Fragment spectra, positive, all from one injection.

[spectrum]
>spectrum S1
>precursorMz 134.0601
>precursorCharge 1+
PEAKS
64.9277 / 4
65.0264 / 2
79.0544 / 3 "C6H7+"
89.0022 / 1
90.0007 / 11
91.0006 / 4
91.0543 / 2 "C7H7+"
92.0371 / 2
93.0448 / 12
94.0526 / 8
95.0490 / 3
95.0605 / 1
99.0060 / 10
100.0060 / 3
101.0115 / 1
105.0336 / 27 "C7H5O+"
106.0651 / 28 "C7H8N+"
107.0607 / 2
119.9571 / 3
123.9644 / 3
132.0555 / 1
134.0601 / 100
Result: Ion C8H8NO+, likely [M+H]+ of C8H7NO; structure open. tR 393 s.
Possible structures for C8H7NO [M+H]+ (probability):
- 2-Oxindole, O=C1Cc2ccccc2N1: 0.31
- Isoindolin-1-one, OC1=NCc2ccccc21: 0.10
- 3-hydroxyindole, Oc1c[nH]c2ccccc12: 0.09
- not listed: 0.50

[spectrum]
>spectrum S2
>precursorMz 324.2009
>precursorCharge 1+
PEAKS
57.0704 / 2
59.0496 / 13 "C3H7O+"
60.0448 / 2
64.9778 / 1
69.0704 / 2
71.0859 / 2
83.0857 / 2
87.0442 / 100 "C4H7O2+"
90.9768 / 11
97.1013 / 5 "C7H13+"
111.9781 / 1
158.9631 / 1
259.8986 / 1
282.3146 / 3
Result: Ion C14H30NO7+, likely [M+NH4]+ of C14H26O7; structure open. tR 394 s.

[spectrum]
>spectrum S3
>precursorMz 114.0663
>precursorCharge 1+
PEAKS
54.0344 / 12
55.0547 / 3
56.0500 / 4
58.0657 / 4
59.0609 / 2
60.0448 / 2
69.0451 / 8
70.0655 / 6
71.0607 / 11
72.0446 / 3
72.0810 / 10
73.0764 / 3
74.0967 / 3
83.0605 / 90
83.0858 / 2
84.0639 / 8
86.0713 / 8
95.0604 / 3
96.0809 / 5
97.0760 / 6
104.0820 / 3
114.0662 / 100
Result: Ion C4H8N3O+, likely [M+H]+ of C4H7N3O; structure open. tR 394 s.

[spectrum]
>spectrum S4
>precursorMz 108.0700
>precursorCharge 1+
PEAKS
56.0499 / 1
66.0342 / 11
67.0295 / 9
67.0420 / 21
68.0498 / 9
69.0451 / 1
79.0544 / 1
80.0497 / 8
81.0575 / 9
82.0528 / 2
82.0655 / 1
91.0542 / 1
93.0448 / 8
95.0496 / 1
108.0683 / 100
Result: By mass alone: 93.0448 C5H5N2+, 80.0497 C5H6N+, 68.0498 C4H6N+, 67.0295 C3H3N2+, 66.0342 C4H4N+. Formula: undetermined. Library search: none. tR 396 s.

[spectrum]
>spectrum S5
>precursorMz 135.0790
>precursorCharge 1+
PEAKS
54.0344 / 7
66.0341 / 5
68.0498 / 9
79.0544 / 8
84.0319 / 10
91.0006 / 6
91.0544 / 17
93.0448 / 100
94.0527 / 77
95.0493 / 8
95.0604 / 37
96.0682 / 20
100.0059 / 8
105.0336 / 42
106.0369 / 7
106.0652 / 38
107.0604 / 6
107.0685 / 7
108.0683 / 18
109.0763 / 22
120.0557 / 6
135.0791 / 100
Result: Mass differences fit HCN to 108.0683. By mass alone: 120.0557 C6H6N3+, 107.0604 C6H7N2+, 106.0652 C7H8N+, 95.0604 C5H7N2+, 95.0493 C6H7O+, 93.0448 C5H5N2+, 91.0544 C7H7+, 79.0544 C6H7+, 68.0498 C4H6N+, 66.0341 C4H4N+. Formula: undetermined. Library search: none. tR 398 s.

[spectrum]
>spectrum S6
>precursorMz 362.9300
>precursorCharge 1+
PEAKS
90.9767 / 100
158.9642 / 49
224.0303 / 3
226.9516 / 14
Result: Likely salt cluster ion: C2H9O10SNa6+. tR 401 s.

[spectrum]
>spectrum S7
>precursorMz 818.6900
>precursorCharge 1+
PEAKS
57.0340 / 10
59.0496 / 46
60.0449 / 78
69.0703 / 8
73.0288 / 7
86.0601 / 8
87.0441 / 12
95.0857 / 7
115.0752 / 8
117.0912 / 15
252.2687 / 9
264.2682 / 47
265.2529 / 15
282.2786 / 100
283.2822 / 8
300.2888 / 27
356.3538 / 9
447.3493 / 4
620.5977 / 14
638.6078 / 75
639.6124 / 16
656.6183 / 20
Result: By mass alone: 117.0912 C6H13O2+, 95.0857 C7H11+, 87.0441 C4H7O2+, 86.0601 C4H8NO+, 73.0288 C3H5O2+, 69.0703 C5H9+, 60.0449 C2H6NO+, 59.0496 C3H7O+, 57.0340 C3H5O+. Formula: undetermined. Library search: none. tR 402 s.

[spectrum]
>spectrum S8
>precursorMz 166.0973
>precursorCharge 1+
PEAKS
56.0500 / 1
59.0609 / 3
83.0605 / 20 "C4H7N2+"
95.0604 / 1
97.0760 / 4
102.9564 / 3
107.0605 / 6 "C6H7N2+"
109.0648 / 2
109.0763 / 2
120.0808 / 16
122.0713 / 43 "C6H8N3+"
123.0746 / 3
123.0918 / 2
124.0869 / 100 "C6H10N3+"
125.0711 / 10 "C6H9N2O+"
125.0821 / 70
138.1025 / 5 "C7H12N3+"
147.0438 / 2
148.0868 / 9 "C8H10N3+"
149.0820 / 3
150.1028 / 3
166.0974 / 42 "precursor"
Result: Ion C8H12N3O+, likely [M+H]+ of C8H11N3O; structure open. tR 403 s.
Possible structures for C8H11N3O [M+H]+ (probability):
- N-(2,5-dimethylpyrimidin-4-yl)acetamide, CC(=O)Nc1nc(C)ncc1C (in silico): 0.09
- CC(=O)Nc1cnc(C)nc1C (in silico): 0.04
- CC(=O)Nc1nc(C)cnc1C (in silico): 0.04
- not listed: 0.83

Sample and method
MS platform: Q Exactive
Study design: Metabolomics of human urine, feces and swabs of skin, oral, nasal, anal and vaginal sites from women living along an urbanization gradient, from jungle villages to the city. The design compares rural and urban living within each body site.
Method: C18 positive ESI, Q Exactive
Run type: blank
Dataset: Amerindians UrbanizationGradient
